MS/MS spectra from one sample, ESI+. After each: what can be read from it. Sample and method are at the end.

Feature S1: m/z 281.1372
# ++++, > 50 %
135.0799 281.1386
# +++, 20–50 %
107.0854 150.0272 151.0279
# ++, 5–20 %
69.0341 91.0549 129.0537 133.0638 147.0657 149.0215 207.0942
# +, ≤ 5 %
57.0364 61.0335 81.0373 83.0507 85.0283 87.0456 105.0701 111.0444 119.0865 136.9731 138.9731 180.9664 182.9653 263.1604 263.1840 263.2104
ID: Ion C15H21O5+, likely [M+H]+ of C15H20O5; structure open. (p = 0.74). Retention 28 s.
Peak assignments: 69.0341 C4H5O+; 85.0283 C4H5O2+ loss of C11H16O3; 91.0549 C7H7+ loss of C8H14O5; 107.0854 C8H11+ loss of C7H10O5; 119.0865 C9H11+ loss of C6H10O5; 129.0537 C6H9O3+ loss of C9H12O2; 133.0638 C9H9O+ loss of C6H12O4; 135.0799 C9H11O+ loss of C6H10O4; 147.0657 C6H11O4+ loss of C9H10O; 281.1386 C15H21O5+ (precursor)

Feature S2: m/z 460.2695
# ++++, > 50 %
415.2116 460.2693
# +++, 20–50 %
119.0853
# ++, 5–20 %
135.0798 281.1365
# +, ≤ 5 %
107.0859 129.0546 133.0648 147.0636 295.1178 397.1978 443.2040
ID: Ion formula probably C26H38NO6+. (p = 0.59). Retention 37 s.
Peak assignments: 119.0853 C9H11+; 135.0798 C9H11O+; 281.1365 C15H21O5+ loss of C11H17NO; 415.2116 C24H31O6+ loss of C2H7N; 460.2693 C26H38NO6+ (precursor)

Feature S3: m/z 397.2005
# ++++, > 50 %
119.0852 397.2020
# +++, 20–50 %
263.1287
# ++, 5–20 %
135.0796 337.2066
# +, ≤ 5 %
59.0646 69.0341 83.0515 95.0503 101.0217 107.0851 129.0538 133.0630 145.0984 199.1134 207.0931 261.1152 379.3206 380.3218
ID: Composition C24H29O5+; not identified further. (p = 0.94). Retention 59 s.
Peak assignments: 119.0852 C9H11+; 135.0796 C9H11O+; 263.1287 C15H19O4+ loss of C9H10O; 397.2020 C24H29O5+ (precursor)
Possible structures for C24H30O6 [M+H-H2O]+ (probability): 21% Dimethyldibenzylidene sorbitol, Cc1ccc(C2OC3COC(c4ccc(C)c(C)c4)OC3C(C(O)CO)O2)cc1C; 4% Cc1ccc(C)c(C2OC3COC(c4cc(C)ccc4C)OC3C(C(O)CO)O2)c1; 75% none of these

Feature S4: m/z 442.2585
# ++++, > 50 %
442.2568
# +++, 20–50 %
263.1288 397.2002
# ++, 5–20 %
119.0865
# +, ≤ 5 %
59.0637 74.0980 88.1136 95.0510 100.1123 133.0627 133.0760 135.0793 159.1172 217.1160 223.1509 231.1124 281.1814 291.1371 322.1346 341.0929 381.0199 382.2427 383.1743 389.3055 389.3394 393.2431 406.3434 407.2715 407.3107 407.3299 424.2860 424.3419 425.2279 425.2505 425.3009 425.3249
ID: Neutral losses: C2H7N to 397.2002. Small ions: 159.1172 C12H15+, 119.0865 C9H11+, 100.1123 C6H14N+. Formula candidates: C26H36NO5+, score 0.48. Retention 60 s.

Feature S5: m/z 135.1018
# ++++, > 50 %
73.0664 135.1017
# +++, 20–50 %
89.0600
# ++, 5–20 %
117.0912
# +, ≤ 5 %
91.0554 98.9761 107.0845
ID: Ion formula probably C6H15O3+. The call may need more than this one scan. Retention 64 s.

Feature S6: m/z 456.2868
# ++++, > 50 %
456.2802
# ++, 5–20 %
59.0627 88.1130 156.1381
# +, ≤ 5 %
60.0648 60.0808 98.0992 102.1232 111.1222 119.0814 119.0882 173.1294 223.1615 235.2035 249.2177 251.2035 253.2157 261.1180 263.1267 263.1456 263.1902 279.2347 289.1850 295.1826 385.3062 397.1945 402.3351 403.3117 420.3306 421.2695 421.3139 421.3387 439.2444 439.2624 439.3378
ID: Small ions: 88.1130 C5H14N+, 60.0808 C3H10N+. Retention 68 s.

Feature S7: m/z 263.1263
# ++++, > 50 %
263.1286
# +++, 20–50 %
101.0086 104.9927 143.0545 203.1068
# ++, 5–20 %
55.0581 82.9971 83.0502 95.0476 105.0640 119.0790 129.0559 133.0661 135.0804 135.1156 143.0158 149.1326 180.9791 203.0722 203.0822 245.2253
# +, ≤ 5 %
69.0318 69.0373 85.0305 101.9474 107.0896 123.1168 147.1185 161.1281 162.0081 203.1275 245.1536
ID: Composition C15H19O4+; not identified further. A better scan would help confirm this. Retention 71 s.

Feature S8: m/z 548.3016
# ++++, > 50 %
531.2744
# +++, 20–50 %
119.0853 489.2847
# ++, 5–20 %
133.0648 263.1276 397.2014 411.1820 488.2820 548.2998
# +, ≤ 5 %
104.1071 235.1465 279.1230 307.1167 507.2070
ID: Ion formula probably C33H42NO6+. A better scan would help confirm this. (p = 0.86). Retention 140 s.
Peak assignments: 119.0853 C9H11+; 133.0648 C9H9O+; 263.1276 C15H19O4+; 307.1167 C16H19O6+; 397.2014 C24H29O5+ loss of C9H13NO; 411.1820 C24H27O6+ loss of C9H15N; 488.2820 C31H38NO4+ loss of C2H4O2; 489.2847 C31H39NO4+•; 531.2744 C33H39O6+ loss of NH3; 548.2998 C33H42NO6+ (precursor)

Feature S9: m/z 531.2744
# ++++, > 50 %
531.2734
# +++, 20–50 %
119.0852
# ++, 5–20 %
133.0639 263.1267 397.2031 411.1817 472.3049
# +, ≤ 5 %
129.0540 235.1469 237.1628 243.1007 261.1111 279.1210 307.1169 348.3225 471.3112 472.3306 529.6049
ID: Ion formula probably C33H39O6+. Another ion of the same compound would help confirm this. (p = 0.65). Retention 142 s.
Peak assignments: 119.0852 C9H11+; 133.0639 C9H9O+; 235.1469 C18H19+; 243.1007 C15H15O3+; 261.1111 C15H17O4+; 263.1267 C15H19O4+; 279.1210 C15H19O5+; 307.1169 C16H19O6+; 397.2031 C24H29O5+ loss of C9H10O; 411.1817 C24H27O6+ loss of C9H12; 531.2734 C33H39O6+ (precursor)

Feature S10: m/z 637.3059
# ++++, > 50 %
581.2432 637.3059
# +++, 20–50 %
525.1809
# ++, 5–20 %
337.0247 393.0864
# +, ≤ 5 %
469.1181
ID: Ion formula probably C33H51O8P2+. Another ion of the same compound would help confirm this. (p = 0.76). Retention 153 s.
Peak assignments: 393.0864 C15H23O8P2+; 469.1181 C21H27O8P2+ loss of C12H24; 525.1809 C25H35O8P2+ loss of C8H16; 581.2432 C29H43O8P2+ loss of C4H8; 637.3059 C33H51O8P2+ (precursor)

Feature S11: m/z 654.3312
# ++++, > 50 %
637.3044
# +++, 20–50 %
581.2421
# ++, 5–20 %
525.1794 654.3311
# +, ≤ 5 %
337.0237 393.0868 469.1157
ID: Tentatively CC(C)(C)c1ccc(OP2(=O)OCC3(CO2)COP(=O)(Oc2ccc(C(C)(C)C)cc2C(C)(C)C)OC3)c(C(C)(C)C)c1 (C33H50O8P2, [M+NH4]+). (p = 0.63). Retention 163 s.
Peak assignments: 525.1794 C25H35O8P2+ loss of C8H19N; 581.2421 C29H43O8P2+ loss of C4H11N; 637.3044 C33H51O8P2+ loss of NH3; 654.3311 C33H54NO8P2+ (precursor)
Possible structures for C33H50O8P2 [M+NH4]+ (probability): 63% CC(C)(C)c1ccc(OP2(=O)OCC3(CO2)COP(=O)(Oc2ccc(C(C)(C)C)cc2C(C)(C)C)OC3)c(C(C)(C)C)c1; 37% none of these

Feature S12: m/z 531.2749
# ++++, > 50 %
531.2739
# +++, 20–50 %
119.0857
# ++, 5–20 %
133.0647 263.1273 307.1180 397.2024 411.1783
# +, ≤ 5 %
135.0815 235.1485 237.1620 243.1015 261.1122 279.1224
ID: Small ions: 119.0857 C9H11+. Formula candidates: C33H39O6+, score 0.27. Retention 168 s.

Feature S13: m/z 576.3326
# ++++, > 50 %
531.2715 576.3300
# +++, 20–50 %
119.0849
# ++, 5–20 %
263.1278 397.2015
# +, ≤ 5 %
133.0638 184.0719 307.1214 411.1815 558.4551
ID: Neutral losses: C2H7N to 531.2715. Small ions: 119.0849 C9H11+. Retention 168 s.

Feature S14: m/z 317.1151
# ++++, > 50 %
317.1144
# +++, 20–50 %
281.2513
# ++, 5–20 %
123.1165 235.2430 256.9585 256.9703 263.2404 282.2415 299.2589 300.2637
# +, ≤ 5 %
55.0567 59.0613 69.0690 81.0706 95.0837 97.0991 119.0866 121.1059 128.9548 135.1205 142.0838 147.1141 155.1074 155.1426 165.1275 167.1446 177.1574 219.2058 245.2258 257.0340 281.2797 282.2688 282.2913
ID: Small ions: 123.1165 C9H15+, 119.0866 C9H11+, 69.0690 C5H9+, 59.0613 C2H7N2+. Retention 170 s.

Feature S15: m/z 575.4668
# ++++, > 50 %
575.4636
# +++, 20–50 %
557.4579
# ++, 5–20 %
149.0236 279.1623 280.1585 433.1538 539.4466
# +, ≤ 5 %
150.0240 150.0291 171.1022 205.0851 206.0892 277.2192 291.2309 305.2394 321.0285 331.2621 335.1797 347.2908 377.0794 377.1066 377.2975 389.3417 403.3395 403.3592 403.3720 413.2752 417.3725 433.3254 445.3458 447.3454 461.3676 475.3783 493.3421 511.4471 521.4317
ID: Ion formula probably C36H63O5+. Another ion of the same compound would help confirm this. (p = 0.63). Retention 173 s.
Peak assignments: 149.0236 C8H5O3+; 205.0851 C12H13O3+; 291.2309 C19H31O2+; 389.3417 C26H45O2+ loss of C10H18O3; 403.3395 C23H47O5+ loss of C13H16; 403.3592 C27H47O2+ loss of C9H16O3; 417.3725 C28H49O2+ loss of C8H14O3; 447.3454 C28H47O4+ loss of C8H16O; 475.3783 C30H51O4+ loss of C6H12O; 511.4471 C35H59O2+ loss of CH2O2 + H2O; 521.4317 C36H57O2+ loss of 3 H2O; 539.4466 C36H59O3+ loss of 2 H2O; 557.4579 C36H61O4+ loss of H2O; 575.4636 C36H63O5+ (precursor)

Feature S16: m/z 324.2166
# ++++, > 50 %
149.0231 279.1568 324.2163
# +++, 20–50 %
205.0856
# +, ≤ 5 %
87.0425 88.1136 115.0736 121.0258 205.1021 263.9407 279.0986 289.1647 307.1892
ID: Ion formula probably C18H30NO4+. A better scan would help confirm this. Retention 175 s.

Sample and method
This injection: run type: pooled QC; method: positive mode QTOF
Dataset: Metabolomics Workbench ST000677 - GNPS - Nonalcoholic steatohepatitis (NASH) changes with S.Q. Leptin administrations
Keywords: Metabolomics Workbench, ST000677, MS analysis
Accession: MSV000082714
